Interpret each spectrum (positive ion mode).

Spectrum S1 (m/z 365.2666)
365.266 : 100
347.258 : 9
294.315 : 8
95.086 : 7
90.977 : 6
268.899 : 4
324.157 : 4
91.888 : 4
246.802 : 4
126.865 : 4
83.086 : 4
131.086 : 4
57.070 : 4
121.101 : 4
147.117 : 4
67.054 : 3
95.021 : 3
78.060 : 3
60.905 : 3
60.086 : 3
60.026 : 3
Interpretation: The ion is C20H38NaO4+. Another ion of the same compound would help confirm this. Elutes at 5.6 min.

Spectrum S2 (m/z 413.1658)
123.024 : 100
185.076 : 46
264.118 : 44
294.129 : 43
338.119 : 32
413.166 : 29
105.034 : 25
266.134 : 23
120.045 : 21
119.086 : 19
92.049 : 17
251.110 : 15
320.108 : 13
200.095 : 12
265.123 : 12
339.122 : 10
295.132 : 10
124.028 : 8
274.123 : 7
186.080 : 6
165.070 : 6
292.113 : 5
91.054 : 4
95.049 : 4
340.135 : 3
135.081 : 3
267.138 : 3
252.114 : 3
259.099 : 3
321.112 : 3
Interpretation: Low-mass fragments fit 119.086 C9H11+, 92.049 C6H6N+. Formula: undetermined. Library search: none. Elutes at 5.6 min.

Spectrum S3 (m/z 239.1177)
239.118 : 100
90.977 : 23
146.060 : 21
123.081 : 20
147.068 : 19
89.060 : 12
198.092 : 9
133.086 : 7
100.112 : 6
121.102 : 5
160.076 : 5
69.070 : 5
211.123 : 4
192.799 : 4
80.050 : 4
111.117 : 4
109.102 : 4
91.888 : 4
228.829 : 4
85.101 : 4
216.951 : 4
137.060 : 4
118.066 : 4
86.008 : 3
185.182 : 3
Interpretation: Losses from the precursor: CO to 211.123. Best ion formula, uncertain: C15H15N2O+. This scan alone may not settle the call. Elutes at 5.6 min.

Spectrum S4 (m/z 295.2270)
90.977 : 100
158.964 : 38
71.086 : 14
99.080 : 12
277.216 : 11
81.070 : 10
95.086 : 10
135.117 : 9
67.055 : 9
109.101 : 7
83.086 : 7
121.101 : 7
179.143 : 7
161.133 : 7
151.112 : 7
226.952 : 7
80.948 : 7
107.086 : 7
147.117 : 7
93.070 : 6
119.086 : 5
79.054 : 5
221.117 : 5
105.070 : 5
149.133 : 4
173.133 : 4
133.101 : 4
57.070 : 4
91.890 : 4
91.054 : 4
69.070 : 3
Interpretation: Losses from the precursor: H2O to 277.216. Ion C18H31O3+, likely [M+H]+ of C18H30O3; structure open. Some main peaks are unassigned, so the spectrum may be mixed. Elutes at 5.6 min.

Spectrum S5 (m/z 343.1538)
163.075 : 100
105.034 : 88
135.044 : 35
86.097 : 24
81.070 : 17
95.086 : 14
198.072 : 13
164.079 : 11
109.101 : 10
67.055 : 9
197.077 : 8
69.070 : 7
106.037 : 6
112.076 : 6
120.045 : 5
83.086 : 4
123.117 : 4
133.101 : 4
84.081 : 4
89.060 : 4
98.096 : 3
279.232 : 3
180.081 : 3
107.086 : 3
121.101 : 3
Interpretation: Low-mass fragments fit 112.076 C6H10NO+, 109.101 C8H13+, 95.086 C7H11+, 86.097 C5H12N+, 81.070 C6H9+, 69.070 C5H9+, 67.055 C5H7+. Formula: undetermined. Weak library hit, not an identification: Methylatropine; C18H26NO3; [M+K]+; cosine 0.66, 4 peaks. Elutes at 5.6 min.

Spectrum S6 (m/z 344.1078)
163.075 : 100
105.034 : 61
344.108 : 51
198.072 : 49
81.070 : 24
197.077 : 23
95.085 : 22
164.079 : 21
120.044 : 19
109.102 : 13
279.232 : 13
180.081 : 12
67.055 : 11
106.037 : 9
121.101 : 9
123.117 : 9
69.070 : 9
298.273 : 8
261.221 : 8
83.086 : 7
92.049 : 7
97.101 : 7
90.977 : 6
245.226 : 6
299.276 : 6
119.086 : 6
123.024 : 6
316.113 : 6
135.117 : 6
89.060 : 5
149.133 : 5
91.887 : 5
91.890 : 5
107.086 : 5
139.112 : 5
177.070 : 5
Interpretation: Low-mass fragments fit 123.117 C9H15+, 121.101 C9H13+, 109.102 C8H13+, 95.085 C7H11+, 83.086 C6H11+, 81.070 C6H9+, 69.070 C5H9+, 67.055 C5H7+. Formula: undetermined. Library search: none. Elutes at 5.6 min.

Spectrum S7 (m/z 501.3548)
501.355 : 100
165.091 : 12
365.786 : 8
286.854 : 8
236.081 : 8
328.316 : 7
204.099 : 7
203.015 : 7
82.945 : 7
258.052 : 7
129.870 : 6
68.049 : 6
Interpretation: The ion is C29H50NaO5+. Another ion of the same compound would help confirm this. Elutes at 5.6 min.

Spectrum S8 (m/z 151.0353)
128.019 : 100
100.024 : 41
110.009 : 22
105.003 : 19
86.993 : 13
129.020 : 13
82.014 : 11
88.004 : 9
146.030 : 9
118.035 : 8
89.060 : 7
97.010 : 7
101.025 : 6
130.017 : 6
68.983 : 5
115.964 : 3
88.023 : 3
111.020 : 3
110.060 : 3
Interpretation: Reads as magnesium adduct ion (MgC5H7N2O2+). (p = 0.79). Elutes at 5.6 min.

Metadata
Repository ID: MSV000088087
